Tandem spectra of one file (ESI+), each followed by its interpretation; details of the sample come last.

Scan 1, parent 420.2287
**very strong (50-100%)** 295.1435 [C18H19N2O2+]
**strong (15-50%)** 130.0651 [C9H8N+] / 166.0864 [C9H12NO2+] / 296.1475
**medium (4-15%)** 167.0895 / 180.1030
**weak (0-4%)** 164.0723 / 297.1483
Interpretation: Tentative composition C25H30N3O3+. (p = 0.61). Eluted at 5.1 min.

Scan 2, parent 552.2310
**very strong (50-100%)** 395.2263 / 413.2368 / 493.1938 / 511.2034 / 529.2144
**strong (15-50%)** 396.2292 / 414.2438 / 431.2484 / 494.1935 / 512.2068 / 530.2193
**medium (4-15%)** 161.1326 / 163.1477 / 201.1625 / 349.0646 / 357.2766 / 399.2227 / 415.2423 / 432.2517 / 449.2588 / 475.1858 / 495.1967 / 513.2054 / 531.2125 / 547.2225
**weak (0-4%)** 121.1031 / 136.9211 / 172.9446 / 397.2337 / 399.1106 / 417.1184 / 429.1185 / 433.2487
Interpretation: By mass alone: 163.1477 C12H19+, 161.1326 C12H17+. Eluted at 5.3 min.

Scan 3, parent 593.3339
**very strong (50-100%)** 180.1022 [C10H14NO2+]
**strong (15-50%)** 303.1705 [C17H23N2O3+]
**medium (4-15%)** 124.0751 [C7H10NO+] / 181.1057 / 304.1737 / 343.1660 [C19H23N2O4+] / 344.1731 [C19H24N2O4+•] / 468.2496 [C26H34N3O5+]
Interpretation: Tentatively Urobilinogen, CCC1=C(C)C(Cc2[nH]c(Cc3[nH]c(CC4NC(=O)C(C)=C4CC)c(C)c3CCC(=O)O)c(CCC(=O)O)c2C)NC1=O (C33H44N4O6, [M+H]+). Class: Tetrapyrroles and derivatives. (p = 0.69). Eluted at 5.4 min.
Candidates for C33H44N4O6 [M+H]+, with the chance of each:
Urobilinogen, CCC1=C(C)C(Cc2[nH]c(Cc3[nH]c(CC4NC(=O)C(C)=C4CC)c(C)c3CCC(=O)O)c(CCC(=O)O)c2C)NC1=O 0.69
CCC1=C(C)C(Cc2[nH]c(Cc3[nH]c(CC4NC(=O)C(CC)=C4C)c(C)c3CCC(=O)O)c(CCC(=O)O)c2C)NC1=O 0.06
none of these 0.25

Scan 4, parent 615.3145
**very strong (50-100%)** 313.1532 [C16H22N2NaO3+] / 325.1536
**strong (15-50%)** 202.0835 [C10H13NNaO2+] / 314.1564 / 513.3509 / 575.3247 [C33H43N4O5+ (loss of HNaO)] / 593.3385 / 611.3508 / 615.3168 [C33H44N4NaO6+ precursor]
**medium (4-15%)** 190.0808 [C4H13N3NaO4+] / 203.0872 / 326.1542 / 367.1606 [C16H23N4O6+] / 431.2871 / 490.2288 / 514.3551 / 576.3307 / 594.3353 / 595.3390
**weak (0-4%)** 180.1037 / 281.1602 / 491.2342 / 513.2849 / 529.2164 / 557.3248 / 612.3581
Interpretation: Tentatively Urobilinogen, CCC1=C(C)C(Cc2[nH]c(Cc3[nH]c(CC4NC(=O)C(C)=C4CC)c(C)c3CCC(=O)O)c(CCC(=O)O)c2C)NC1=O (C33H44N4O6, [M+Na]+). Class: Tetrapyrroles and derivatives. (p = 0.68). Eluted at 5.4 min.
Candidates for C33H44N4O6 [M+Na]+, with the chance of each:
Urobilinogen, CCC1=C(C)C(Cc2[nH]c(Cc3[nH]c(CC4NC(=O)C(C)=C4CC)c(C)c3CCC(=O)O)c(CCC(=O)O)c2C)NC1=O 0.68
CCC1=C(C)C(Cc2[nH]c(Cc3[nH]c(CC4NC(=O)C(CC)=C4C)c(C)c3CCC(=O)O)c(CCC(=O)O)c2C)NC1=O 0.07
none of these 0.25

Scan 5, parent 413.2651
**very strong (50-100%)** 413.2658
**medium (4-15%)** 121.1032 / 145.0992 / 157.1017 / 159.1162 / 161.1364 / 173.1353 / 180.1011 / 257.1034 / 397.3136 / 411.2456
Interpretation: Composition C24H38NaO4+; not identified further. A better scan would help confirm this. Eluted at 5.5 min.

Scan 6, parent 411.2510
**very strong (50-100%)** 411.2501 [C24H36NaO4+ precursor]
**weak (0-4%)** 97.1016 [C7H13+] / 131.0848 [C10H11+] / 133.0991 / 145.0999 / 147.1156 / 155.0829 / 157.1023 / 159.1167 [C12H15+] / 171.1159 [C13H15+] / 173.1303 / 197.1325 [C15H17+] / 198.1400 [C15H18+•] / 199.1488 [C15H19+] / 211.1470 / 225.1629 [C17H21+] / 253.1938 / 355.2661 / 395.2997 / 409.2558
Interpretation: Tentative composition C24H36NaO4+. (p = 0.77). Eluted at 5.8 min.
Candidates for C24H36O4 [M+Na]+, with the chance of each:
Methandriol diacetate, CC(=O)OC1CCC2(C)C(=CCC3C2CCC2(C)C3CCC2(C)OC(C)=O)C1 0.13
C=CC1(C)CCC2C(=CCC3C(C)(COC(C)=O)CC(OC(C)=O)CC23C)C1 0.06
CC(CCC(=O)O)C1CCC2C3=CCC4CC(O)CCC4(C)C3=CC(O)C21C 0.04
none of these 0.77

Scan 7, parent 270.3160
**very strong (50-100%)** 270.3159 [C18H40N+ precursor]
**strong (15-50%)** 158.1902 [C10H24N+]
**medium (4-15%)** 159.1941
**weak (0-4%)** 156.1747 [C10H22N+]
Interpretation: Likely Dimethyldioctylammonium, CCCCCCCC[N+](C)(C)CCCCCCCC (C18H40N, [M]+). Class: Organonitrogen compounds. (p = 0.83). Eluted at 6.2 min.
Candidates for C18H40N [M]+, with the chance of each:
Dimethyldioctylammonium, CCCCCCCC[N+](C)(C)CCCCCCCC 0.83
none of these 0.17

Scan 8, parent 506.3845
**very strong (50-100%)** 132.1021 [C6H14NO2+] / 339.2686 / 470.3617 [C30H48NO3+ (loss of 2 H2O)]
**strong (15-50%)** 86.0962 [C5H12N+] / 211.1501 / 214.1444 [C11H20NO3+] / 215.1802 [C16H23+] / 321.2564 / 322.2622 / 340.2702 / 471.3670
**medium (4-15%)** 119.0856 [C9H11+] / 133.1030 / 135.1169 [C10H15+] / 145.1003 [C11H13+] / 149.1301 / 159.1140 / 161.1328 [C12H17+] / 173.1318 [C13H17+] / 175.1492 / 187.1485 [C14H19+] / 199.1498 / 201.1623 / 203.1436 [C14H19O+] / 213.1641 [C16H21+] / 217.1599 / 225.1668 / 227.1818 / 229.1589 [C16H21O+] / 229.1945 [C17H25+] / 231.1739 [C16H23O+] / 243.1744 [C17H23O+] / 243.2097 / 297.2215 / 297.2588 [C22H33+] / 424.3598
Interpretation: Likely leucinodeoxycholic acid, CC(C)CC(NC(=O)CCC(C)C1CCC2C3CCC4CC(O)CCC4(C)C3CC(O)C12C)C(=O)O or a close isomer (C30H51NO5, [M+H]+). Class: Steroids and steroid derivatives. (p = 0.75). Eluted at 6.3 min.
Candidates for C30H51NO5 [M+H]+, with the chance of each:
leucinodeoxycholic acid, CC(C)CC(NC(=O)CCC(C)C1CCC2C3CCC4CC(O)CCC4(C)C3CC(O)C12C)C(=O)O 0.75
Ile-DCA, CCC(C)C(NC(=O)CCC(C)C1CCC2C3CCC4CC(O)CCC4(C)C3CC(O)C12C)C(=O)O 0.03
none of these 0.22

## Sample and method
Source: Acinonyx jubatus
MS platform: maXis
Preparation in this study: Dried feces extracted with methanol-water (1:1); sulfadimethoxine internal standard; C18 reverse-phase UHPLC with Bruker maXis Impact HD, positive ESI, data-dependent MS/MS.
Health: healthy
Method: C18 positive ESI maXis
Material: feces
Treatment: original diet (Special Beef)
Project: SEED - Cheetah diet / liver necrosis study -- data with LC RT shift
